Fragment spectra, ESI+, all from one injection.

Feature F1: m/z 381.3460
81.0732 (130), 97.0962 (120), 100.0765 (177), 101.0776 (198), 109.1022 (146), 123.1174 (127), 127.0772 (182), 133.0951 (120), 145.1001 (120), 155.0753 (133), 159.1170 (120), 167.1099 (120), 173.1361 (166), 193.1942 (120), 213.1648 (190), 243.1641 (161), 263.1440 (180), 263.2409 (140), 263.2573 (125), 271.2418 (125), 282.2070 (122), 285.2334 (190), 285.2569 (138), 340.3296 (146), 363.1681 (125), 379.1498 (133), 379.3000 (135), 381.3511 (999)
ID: Tentative composition C28H45+. A better scan would help confirm this. Much of the strong signal is not assigned to this ion. Retention 8.2 min.

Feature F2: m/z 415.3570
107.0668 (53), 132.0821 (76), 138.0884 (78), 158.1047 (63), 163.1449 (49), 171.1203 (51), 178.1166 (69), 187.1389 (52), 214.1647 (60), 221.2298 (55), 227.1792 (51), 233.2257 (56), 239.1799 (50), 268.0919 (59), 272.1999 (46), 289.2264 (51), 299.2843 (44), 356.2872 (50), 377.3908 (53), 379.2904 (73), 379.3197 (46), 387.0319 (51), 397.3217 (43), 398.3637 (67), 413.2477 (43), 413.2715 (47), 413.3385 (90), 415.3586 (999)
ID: Tentative composition C28H47O2+. A better scan would help confirm this. Retention 8.3 min.

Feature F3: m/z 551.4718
91.0564 (64), 93.0690 (83, C7H9+), 109.0999 (68, C8H13+), 121.1031 (69, C9H13+), 161.1393 (92), 173.1186 (136, C9H17O3+), 177.1344 (107), 179.1504 (62), 189.1102 (234, C9H17O4+), 195.1032 (61, C11H15O3+), 195.1353 (89), 239.2101 (72), 239.2402 (191), 240.2451 (69), 249.2269 (141), 269.1429 (97), 270.1753 (72), 277.2173 (469, C18H29O2+), 278.2253 (195), 295.2284 (999, C18H31O3+), 296.2318 (145), 297.2360 (65), 323.2956 (92, C21H39O2+), 379.3594 (142, C25H47O2+), 549.3566 (107), 549.3953 (112), 549.4280 (62), 551.4679 (209, precursor)
ID: Tentative composition C34H63O5+. A better scan would help confirm this. Confidence 0.86. Retention 8.3 min.

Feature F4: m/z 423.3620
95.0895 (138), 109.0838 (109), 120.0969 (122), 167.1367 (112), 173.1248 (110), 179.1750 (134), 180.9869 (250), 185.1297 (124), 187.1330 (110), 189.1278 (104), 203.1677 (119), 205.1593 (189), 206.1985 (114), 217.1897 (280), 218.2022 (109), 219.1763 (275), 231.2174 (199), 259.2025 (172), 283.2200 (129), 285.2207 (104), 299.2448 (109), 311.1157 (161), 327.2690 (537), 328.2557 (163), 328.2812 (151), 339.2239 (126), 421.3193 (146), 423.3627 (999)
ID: Tentative composition C30H47O+. A better scan would help confirm this. Much of the strong signal is not assigned to this ion. Retention 8.4 min.

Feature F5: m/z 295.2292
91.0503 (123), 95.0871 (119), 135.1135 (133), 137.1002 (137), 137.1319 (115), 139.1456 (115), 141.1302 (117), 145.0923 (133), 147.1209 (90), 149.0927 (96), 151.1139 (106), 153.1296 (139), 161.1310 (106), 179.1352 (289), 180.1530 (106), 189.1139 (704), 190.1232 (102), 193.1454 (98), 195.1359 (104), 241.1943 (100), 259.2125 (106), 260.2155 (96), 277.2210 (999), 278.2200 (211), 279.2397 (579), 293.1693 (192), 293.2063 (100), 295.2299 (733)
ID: Tentative composition C18H31O3+. A better scan would help confirm this. Much of the strong signal is not assigned to this ion. Retention 8.4 min.

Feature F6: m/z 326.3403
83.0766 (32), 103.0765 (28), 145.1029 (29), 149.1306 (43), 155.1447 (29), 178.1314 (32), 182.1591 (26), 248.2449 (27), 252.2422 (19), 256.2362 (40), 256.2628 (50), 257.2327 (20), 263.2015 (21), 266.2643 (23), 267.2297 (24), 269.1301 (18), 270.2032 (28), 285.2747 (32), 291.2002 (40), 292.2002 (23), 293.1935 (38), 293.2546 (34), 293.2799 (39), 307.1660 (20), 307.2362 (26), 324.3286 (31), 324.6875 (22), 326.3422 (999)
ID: Tentative composition C21H44NO+. A better scan would help confirm this. Retention 8.2 min.

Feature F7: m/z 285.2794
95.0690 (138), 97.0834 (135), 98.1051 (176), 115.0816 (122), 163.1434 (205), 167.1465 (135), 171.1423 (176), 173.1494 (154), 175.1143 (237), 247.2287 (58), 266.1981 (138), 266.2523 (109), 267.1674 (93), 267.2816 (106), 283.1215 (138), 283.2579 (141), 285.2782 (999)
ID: Tentative composition C18H37O2+. A better scan would help confirm this. Much of the strong signal is not assigned to this ion. Retention 8.2 min.

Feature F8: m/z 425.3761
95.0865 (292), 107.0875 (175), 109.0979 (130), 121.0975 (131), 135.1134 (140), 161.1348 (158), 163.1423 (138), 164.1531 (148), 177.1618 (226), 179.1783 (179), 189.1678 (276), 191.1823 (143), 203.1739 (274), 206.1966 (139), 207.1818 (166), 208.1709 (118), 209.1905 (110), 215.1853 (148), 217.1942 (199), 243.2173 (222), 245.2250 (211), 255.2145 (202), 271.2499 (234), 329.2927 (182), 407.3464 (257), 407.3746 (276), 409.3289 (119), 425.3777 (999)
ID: Ion formula C30H49O+; adduct and structure open. Much of the strong signal is not assigned to this ion. Retention 8.2 min.

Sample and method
Organism or sample type: Homo sapiens
Mass spectrometer: maXis
Study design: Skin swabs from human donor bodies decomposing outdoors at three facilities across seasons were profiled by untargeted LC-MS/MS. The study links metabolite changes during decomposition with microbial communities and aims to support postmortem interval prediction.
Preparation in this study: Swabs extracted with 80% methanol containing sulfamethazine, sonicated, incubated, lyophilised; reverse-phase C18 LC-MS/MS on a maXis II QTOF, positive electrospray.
This injection: extract: 80% methanol; material: skin swab; treatment: decomposition of donor body outdoors; method: reverse phase C18, positive ESI, maXis II; clinical group: deceased
Study: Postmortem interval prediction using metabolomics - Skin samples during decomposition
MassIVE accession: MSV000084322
